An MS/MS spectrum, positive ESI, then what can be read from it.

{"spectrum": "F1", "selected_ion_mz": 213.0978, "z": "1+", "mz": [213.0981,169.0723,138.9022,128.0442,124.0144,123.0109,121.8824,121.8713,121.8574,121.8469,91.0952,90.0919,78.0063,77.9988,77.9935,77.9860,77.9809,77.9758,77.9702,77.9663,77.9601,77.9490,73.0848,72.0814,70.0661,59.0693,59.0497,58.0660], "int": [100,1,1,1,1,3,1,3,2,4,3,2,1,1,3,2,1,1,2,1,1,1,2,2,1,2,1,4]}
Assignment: Composition C7H18NO4S+; not identified further. What was isolated is the M+1 isotope of that ion. Retention time: 5.5 min.

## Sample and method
Species: Mus musculus
Mass spectrometer: Thermo Q Exactive HF hybrid Orbitrap
Material: cultured cells
Treatment: DRP-104 (sirpiglenastat, DON pro-drug)
Run details: chromatography: HILIC; SeQuant ZIC- pHILIC (150 x 2.1mm, 5um)
Data set: Targeting Pancreatic Cancer Metabolic Dependencies through Glutamine Antagonism.
